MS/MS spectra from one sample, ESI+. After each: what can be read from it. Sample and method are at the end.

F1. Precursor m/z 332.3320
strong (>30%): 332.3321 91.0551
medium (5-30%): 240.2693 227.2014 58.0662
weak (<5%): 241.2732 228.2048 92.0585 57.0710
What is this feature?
[M]+ of C23H42N; a weak lead is Benzyl-dimethyl-tetradecylammonium, CCCCCCCCCCCCCC[N+](C)(C)Cc1ccccc1 or something close to it. The call may need more than this one scan. Confidence 0.57. Retention 11.7 min.
Annotated peaks: m/z 58.0662 C3H8N+; m/z 91.0551 C7H7+; m/z 240.2693 C16H34N+ loss of C7H8; m/z 332.3321 C23H42N+ precursor
Structure candidates for C23H42N [M]+, most likely first: Benzyl-dimethyl-tetradecylammonium, CCCCCCCCCCCCCC[N+](C)(C)Cc1ccccc1 0.57; something else 0.43

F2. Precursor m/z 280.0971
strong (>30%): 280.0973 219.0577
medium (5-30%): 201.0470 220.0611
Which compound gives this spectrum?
Tentative composition C18H16OP+. The selected precursor is its M+1 isotope peak. Retention 11.6 min.

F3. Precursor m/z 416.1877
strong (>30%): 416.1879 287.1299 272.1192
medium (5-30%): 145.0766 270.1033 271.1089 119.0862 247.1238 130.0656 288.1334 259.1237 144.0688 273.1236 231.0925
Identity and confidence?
Fragments with one fitting formula: 145.0766 C9H9N2+, 130.0656 C9H8N+, 119.0862 C9H11+. Possible markers: 130.0656 (indole methylene). Retention 11.3 min.

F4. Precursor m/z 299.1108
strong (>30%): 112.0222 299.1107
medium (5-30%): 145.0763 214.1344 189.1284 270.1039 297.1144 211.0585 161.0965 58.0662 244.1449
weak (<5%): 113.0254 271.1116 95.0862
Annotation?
Tentative composition C12H20NaO7+. Much of the strong signal is not assigned to this ion. Retention 10.9 min.

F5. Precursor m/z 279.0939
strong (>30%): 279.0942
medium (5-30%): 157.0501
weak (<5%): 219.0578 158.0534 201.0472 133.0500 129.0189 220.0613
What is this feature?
Tentative composition C18H16OP+. Retention 11.7 min.

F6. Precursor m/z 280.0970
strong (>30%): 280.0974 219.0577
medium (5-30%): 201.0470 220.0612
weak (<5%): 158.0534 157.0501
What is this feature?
Tentative composition C18H16OP+. The selected precursor is its M+1 isotope peak. Retention 11.1 min.

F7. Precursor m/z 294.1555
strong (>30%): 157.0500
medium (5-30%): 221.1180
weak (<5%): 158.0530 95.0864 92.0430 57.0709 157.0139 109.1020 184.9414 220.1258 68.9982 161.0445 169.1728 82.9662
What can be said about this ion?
Likely Triethyl citrate, CCOC(=O)CC(O)(CC(=O)OCC)C(=O)OCC (C12H20O7, [M+NH4]+). Likely class: Carboxylic acids and derivatives. Confidence 0.87. Retention 11.3 min.
Annotated peaks: m/z 95.0864 C7H11+ loss of C5H13NO7; m/z 157.0500 C7H9O4+ loss of C5H15NO3
Structure candidates for C12H20O7 [M+NH4]+, most likely first: Triethyl citrate, CCOC(=O)CC(O)(CC(=O)OCC)C(=O)OCC 0.87; something else 0.13

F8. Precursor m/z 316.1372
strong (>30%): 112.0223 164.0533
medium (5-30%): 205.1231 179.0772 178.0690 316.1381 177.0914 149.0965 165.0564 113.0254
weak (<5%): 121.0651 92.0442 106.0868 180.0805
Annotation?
Candidate ion formulas, none certain: C18H22NO2S+ (score 0.63, explains 74%). Top candidate: [M+H]+ of C18H21NO2S. Assuming C18H22NO2S+: fragments: 205.1231 C13H17O2+, 178.0690 C10H12NS+, 177.0914 C11H13O2+, 164.0533 C9H10NS+, 149.0965 C10H13O+, 112.0223 C5H6NS+. Retention 11.0 min.

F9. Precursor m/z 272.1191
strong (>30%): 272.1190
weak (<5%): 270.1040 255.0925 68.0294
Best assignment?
The ion is C18H14N3+. Retention 10.9 min.

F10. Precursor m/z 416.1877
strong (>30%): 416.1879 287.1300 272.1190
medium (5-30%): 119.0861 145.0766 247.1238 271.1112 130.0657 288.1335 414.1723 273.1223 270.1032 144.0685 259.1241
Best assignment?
Fragments with one fitting formula: 145.0766 C9H9N2+, 130.0657 C9H8N+, 119.0861 C9H11+. Possible markers: 130.0657 (indole methylene). Retention 11.9 min.

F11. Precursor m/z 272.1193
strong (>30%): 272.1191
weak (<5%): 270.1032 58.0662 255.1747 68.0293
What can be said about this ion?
The ion is C18H14N3+. A better scan would help confirm this. Retention 11.5 min.

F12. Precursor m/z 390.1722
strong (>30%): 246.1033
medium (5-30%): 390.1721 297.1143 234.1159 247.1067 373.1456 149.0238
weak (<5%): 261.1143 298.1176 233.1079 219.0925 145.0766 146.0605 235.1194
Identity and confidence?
Tentative composition C25H20N5+. Confidence 0.66. Retention 11.3 min.
Annotated peaks: m/z 234.1159 C16H14N2+•; m/z 246.1033 C16H12N3+ loss of C9H8N2; m/z 261.1143 C16H13N4+ loss of C9H7N; m/z 297.1143 C19H13N4+ loss of C6H7N; m/z 373.1456 C25H17N4+ loss of NH3; m/z 390.1721 C25H20N5+ precursor

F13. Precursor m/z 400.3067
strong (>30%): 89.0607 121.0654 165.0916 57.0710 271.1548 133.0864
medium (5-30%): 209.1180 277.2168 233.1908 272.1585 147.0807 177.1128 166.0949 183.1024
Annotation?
Likely Triton X-45(n=4), CC(C)(C)CC(C)(C)c1ccc(OCCOCCOCCOCCO)cc1 (C22H38O5, [M+NH4]+). Likely class: Benzene and substituted derivatives. Confidence 0.79. Retention 11.1 min.
Annotated peaks: m/z 57.0710 C4H9+ (*C(C)(C)C); m/z 121.0654 C8H9O+; m/z 147.0807 C10H11O+; m/z 165.0916 C10H13O2+; m/z 183.1024 C10H15O3+; m/z 209.1180 C12H17O3+ loss of C10H25NO2; m/z 271.1548 C14H23O5+ (*c1ccc(OCCOCCOCCOCCO)cc1)
Structure candidates for C22H38O5 [M+NH4]+, most likely first: Triton X-45(n=4), CC(C)(C)CC(C)(C)c1ccc(OCCOCCOCCOCCO)cc1 0.79; something else 0.21

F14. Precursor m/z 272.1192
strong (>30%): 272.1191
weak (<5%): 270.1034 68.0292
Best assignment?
Tentative composition C18H14N3+. Retention 11.3 min.

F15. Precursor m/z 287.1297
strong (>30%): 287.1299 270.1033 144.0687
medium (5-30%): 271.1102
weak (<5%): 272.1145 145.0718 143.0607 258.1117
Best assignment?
Tentative composition C18H15N4+. Confidence 0.67. Retention 10.9 min.
Annotated peaks: m/z 144.0687 C9H8N2+•; m/z 270.1033 C18H12N3+ loss of NH3; m/z 287.1299 C18H15N4+ precursor
Structure candidates for C18H14N4 [M+H]+, most likely first: Nc1ccc(-c2ccc(N)c3cccnc23)c2ncccc12 (in silico) 0.11; something else 0.89

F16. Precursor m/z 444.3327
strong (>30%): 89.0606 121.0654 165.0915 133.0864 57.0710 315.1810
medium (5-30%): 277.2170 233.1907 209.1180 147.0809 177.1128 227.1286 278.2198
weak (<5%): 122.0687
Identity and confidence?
Likely CC(C)(C)CC(C)(C)c1ccc(OCCOCCOCCOCCOCCO)cc1 (C24H42O6, [M+NH4]+). Likely class: Benzene and substituted derivatives. Confidence 0.76. Retention 11.0 min.
Annotated peaks: m/z 57.0710 C4H9+ (*C(C)(C)C); m/z 121.0654 C8H9O+; m/z 147.0809 C10H11O+; m/z 165.0915 C10H13O2+; m/z 209.1180 C12H17O3+; m/z 227.1286 C12H19O4+; m/z 233.1907 C16H25O+ (*CCOc1ccc(C(C)(C)CC(C)(C)C)cc1); m/z 315.1810 C16H27O6+ (*c1ccc(OCCOCCOCCOCCOCCO)cc1)
Structure candidates for C24H42O6 [M+NH4]+, most likely first: CC(C)(C)CC(C)(C)c1ccc(OCCOCCOCCOCCOCCO)cc1 0.76; something else 0.24

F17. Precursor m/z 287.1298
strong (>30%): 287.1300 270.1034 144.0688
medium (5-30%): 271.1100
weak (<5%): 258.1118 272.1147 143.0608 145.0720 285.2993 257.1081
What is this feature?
Tentative composition C18H15N4+. Confidence 0.67. Retention 11.3 min.
Annotated peaks: m/z 143.0608 C9H7N2+ loss of C9H8N2; m/z 144.0688 C9H8N2+•; m/z 270.1034 C18H12N3+ loss of NH3; m/z 287.1300 C18H15N4+ precursor

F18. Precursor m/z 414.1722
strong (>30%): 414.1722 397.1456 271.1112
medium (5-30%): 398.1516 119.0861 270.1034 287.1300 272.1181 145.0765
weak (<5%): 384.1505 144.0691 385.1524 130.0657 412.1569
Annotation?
Precursor loses NH3 to 397.1456. Fragments with one fitting formula: 145.0765 C9H9N2+, 130.0657 C9H8N+, 119.0861 C9H11+. Retention 12.1 min.

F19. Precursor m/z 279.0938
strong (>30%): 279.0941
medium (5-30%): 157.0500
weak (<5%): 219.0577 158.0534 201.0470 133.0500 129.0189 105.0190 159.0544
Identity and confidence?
Tentative composition C18H16OP+. Retention 12.0 min.

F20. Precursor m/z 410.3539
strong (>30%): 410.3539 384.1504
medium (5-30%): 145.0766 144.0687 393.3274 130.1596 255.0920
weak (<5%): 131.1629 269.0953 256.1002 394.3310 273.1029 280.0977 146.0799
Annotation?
Precursor loses NH3 to 393.3274. Fragments with one fitting formula: 145.0766 C9H9N2+, 130.1596 C8H20N+. Retention 11.3 min.

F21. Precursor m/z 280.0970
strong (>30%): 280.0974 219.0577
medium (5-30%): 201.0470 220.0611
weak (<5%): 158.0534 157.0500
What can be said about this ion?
Tentative composition C18H16OP+. The selected precursor is its M+1 isotope peak. Retention 12.0 min.

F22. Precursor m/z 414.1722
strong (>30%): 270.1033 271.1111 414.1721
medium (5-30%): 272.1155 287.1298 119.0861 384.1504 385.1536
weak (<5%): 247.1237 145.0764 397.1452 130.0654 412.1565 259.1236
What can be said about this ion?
Fragments with one fitting formula: 119.0861 C9H11+. Candidate ion formulas, none certain: C24H26ClN3Na+ (score 0.16, explains 84%). Retention 11.2 min.

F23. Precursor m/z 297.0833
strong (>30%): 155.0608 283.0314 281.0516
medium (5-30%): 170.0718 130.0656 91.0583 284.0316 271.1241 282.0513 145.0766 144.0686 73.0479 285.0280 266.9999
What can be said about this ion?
Fragments with one fitting formula: 145.0766 C9H9N2+, 130.0656 C9H8N+. Possible markers: 130.0656 (indole methylene). Retention 11.2 min.

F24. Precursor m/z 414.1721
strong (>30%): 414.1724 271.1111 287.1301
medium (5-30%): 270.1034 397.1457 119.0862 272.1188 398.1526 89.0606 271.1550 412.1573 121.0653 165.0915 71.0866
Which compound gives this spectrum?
Precursor loses NH3 to 397.1457. Fragments with one fitting formula: 121.0653 C8H9O+, 119.0862 C9H11+. Retention 11.8 min.

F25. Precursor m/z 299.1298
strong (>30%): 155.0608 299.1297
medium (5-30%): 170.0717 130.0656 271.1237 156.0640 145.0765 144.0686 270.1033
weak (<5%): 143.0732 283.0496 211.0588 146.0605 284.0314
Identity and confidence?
Fragments with one fitting formula: 145.0765 C9H9N2+, 130.0656 C9H8N+. Possible markers: 130.0656 (indole methylene). Candidate ion formulas, none certain: C11H19N6O2S+ (score 0.30, explains 66%); C19H15N4+ (score 0.14, explains 62%). Retention 11.2 min.

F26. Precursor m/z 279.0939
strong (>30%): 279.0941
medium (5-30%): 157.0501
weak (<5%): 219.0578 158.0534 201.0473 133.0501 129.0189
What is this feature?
Tentative composition C18H16OP+. Retention 11.2 min.

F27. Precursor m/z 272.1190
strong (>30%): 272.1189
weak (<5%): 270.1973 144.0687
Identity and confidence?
The ion is C18H14N3+. A better scan would help confirm this. Retention 11.8 min.

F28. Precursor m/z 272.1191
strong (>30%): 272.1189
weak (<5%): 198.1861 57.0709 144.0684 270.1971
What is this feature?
The ion is C18H14N3+. A better scan would help confirm this. Retention 12.0 min.

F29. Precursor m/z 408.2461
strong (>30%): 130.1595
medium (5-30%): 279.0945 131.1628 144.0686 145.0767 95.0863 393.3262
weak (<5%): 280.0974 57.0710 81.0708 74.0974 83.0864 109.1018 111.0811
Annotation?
Fragments with one fitting formula: 145.0767 C9H9N2+, 130.1595 C8H20N+, 95.0863 C7H11+. Retention 11.7 min.

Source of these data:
Sample origin: Homo sapiens
Instrument: Q Exactive
This injection: material: cultured cells
Project: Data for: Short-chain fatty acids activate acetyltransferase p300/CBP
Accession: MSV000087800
